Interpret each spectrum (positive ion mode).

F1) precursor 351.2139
m/z 351.215 intensidad 100 C18H32NaO5+ (precursor) / m/z 334.207 intensidad 2 / m/z 333.203 intensidad 10 C18H30NaO4+ loss of H2O / m/z 315.193 intensidad 2 / m/z 246.155 intensidad 1 / m/z 245.152 intensidad 7 C14H22NaO2+ loss of C4H10O3 / m/z 111.042 intensidad 6 C4H8NaO2+ / m/z 109.101 intensidad 1 C8H13+ / m/z 93.070 intensidad 1 C7H9+ / m/z 81.070 intensidad 1 C6H9+
Call: C18H32NaO5+; most likely C18H32O5 as [M+Na]+. No structure assigned. Estimated probability 0.86. RT 232 s.

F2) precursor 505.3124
m/z 233.154 intensidad 44 C15H21O2+ / m/z 187.148 intensidad 87 C14H19+ / m/z 173.133 intensidad 77 C13H17+ / m/z 161.133 intensidad 53 C12H17+ / m/z 159.117 intensidad 69 C12H15+ / m/z 145.101 intensidad 74 C11H13+ / m/z 133.101 intensidad 47 C10H13+ / m/z 119.086 intensidad 52 C9H11+ / m/z 104.107 intensidad 100 / m/z 95.085 intensidad 48 C7H11+
Call: C29H45O7+; most likely C29H44O7 as [M+H]+. No structure assigned. Estimated probability 0.86. RT 233 s.

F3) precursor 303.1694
m/z 303.170 intensidad 100 C17H23N2O3+ (precursor) / m/z 287.139 intensidad 5 C16H19N2O3+ loss of CH4 / m/z 285.159 intensidad 4 C17H21N2O2+ loss of H2O / m/z 244.153 intensidad 16 / m/z 243.149 intensidad 93 C15H19N2O+ loss of C2H4O2 / m/z 230.142 intensidad 5 / m/z 180.102 intensidad 7 C10H14NO2+ loss of C7H9NO / m/z 166.086 intensidad 16 C9H12NO2+ loss of C8H11NO / m/z 148.076 intensidad 6 C9H10NO+ loss of C8H13NO2 / m/z 124.076 intensidad 6 C7H10NO+ loss of C10H13NO2
Call: Tentatively CCC1=C(C)C(=O)NC1=Cc1[nH]c(C)c(CCC(=O)O)c1C or a related isomer (C17H22N2O3, [M+H]+). Likely class: Tetrapyrroles and derivatives. Estimated probability 0.52. RT 235 s.
Ranked candidates for C17H22N2O3 [M+H]+: CCC1=C(C)C(=O)NC1=Cc1[nH]c(C)c(CCC(=O)O)c1C (0.29) | CCC1=C(CC)C(=Cc2[nH]cc(CCC(=O)O)c2C)NC1=O (0.05) | CCC1=C(C)C(=O)NC1=Cc1cc(C)c(CCCC(=O)O)[nH]1 (0.04) | other (0.62)

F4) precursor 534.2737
m/z 511.259 intensidad 35 / m/z 466.257 intensidad 21 / m/z 465.253 intensidad 100 / m/z 448.246 intensidad 20 / m/z 447.243 intensidad 90 C19H35N4O8+ loss of C3H5NO2 / m/z 443.288 intensidad 20 C21H39N4O6+ loss of CHNO4 / m/z 429.229 intensidad 30 / m/z 411.222 intensidad 16 / m/z 144.102 intensidad 70 C7H14NO2+ / m/z 84.081 intensidad 22 C5H10N+
Call: Tentative composition C22H40N5O10+. This spectrum alone may not be enough to confirm it. Estimated probability 0.57. RT 236 s.

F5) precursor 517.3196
m/z 188.070 intensidad 28 / m/z 185.132 intensidad 14 C14H17+ / m/z 175.148 intensidad 19 C13H19+ / m/z 173.133 intensidad 23 C13H17+ / m/z 161.132 intensidad 16 C12H17+ / m/z 159.117 intensidad 16 C12H15+ / m/z 140.068 intensidad 100 / m/z 109.101 intensidad 15 C8H13+ / m/z 95.085 intensidad 18 C7H11+ / m/z 81.070 intensidad 14 C6H9+
Call: Tentative composition C30H45O7+. Estimated probability 0.50. RT 236 s.

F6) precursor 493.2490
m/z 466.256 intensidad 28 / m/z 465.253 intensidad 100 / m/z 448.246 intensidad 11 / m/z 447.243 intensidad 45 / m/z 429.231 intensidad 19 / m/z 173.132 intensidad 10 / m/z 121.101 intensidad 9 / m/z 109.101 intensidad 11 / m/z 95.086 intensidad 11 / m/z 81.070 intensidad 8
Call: Precursor loses CO to 465.253, CH2O2 to 447.243, CH2O2 + H2O to 429.231. Candidate ion formulas, none certain: C32H33N2O3+ 0.53. If right, neutral C32H32N2O3, [M+H]+. Under C32H33N2O3+: main product ions: 465.253 C31H33N2O2+, 447.243 C31H31N2O+, 429.231 C31H29N2+, 173.132 C13H17+, 121.101 C9H13+, 109.101 C8H13+, 95.086 C7H11+, 81.070 C6H9+. RT 237 s.

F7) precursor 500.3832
m/z 500.385 intensidad 4 C24H54NO9+ (precursor) / m/z 233.175 intensidad 3 / m/z 175.133 intensidad 13 C9H19O3+ / m/z 142.027 intensidad 27 C6H6O4+• / m/z 118.086 intensidad 4 / m/z 117.091 intensidad 37 C6H13O2+ / m/z 115.076 intensidad 4 / m/z 95.086 intensidad 3 / m/z 59.050 intensidad 100 C3H7O+ / m/z 57.034 intensidad 7 C3H5O+
Call: Tentatively PPG (8), CC(O)COC(C)COC(C)COC(C)COC(C)COC(C)COC(C)COC(C)CO (C24H50O9, [M+NH4]+). Likely class: Organooxygen compounds. Estimated probability 0.69. RT 238 s.
Ranked candidates for C24H50O9 [M+NH4]+: PPG (8), CC(O)COC(C)COC(C)COC(C)COC(C)COC(C)COC(C)COC(C)CO (0.69) | CC(O)COC(C)COC(C)COC(C)COCC(C)OCC(C)OCC(C)OCC(C)O (0.06) | other (0.25)

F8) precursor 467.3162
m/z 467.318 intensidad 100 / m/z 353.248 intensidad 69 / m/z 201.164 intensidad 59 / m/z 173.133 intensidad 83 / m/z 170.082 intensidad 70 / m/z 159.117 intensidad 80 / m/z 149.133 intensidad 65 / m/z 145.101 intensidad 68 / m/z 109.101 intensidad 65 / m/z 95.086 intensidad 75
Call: Fragments with one fitting formula: 173.133 C13H17+, 159.117 C12H15+, 149.133 C11H17+, 145.101 C11H13+, 109.101 C8H13+, 95.086 C7H11+. RT 238 s.

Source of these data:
Organism: Mus musculus
MS platform: QExactive
Time: 2 weeks
Material: feces
Strain: DBA/2J
Dataset: Mouse Paroxetine administration
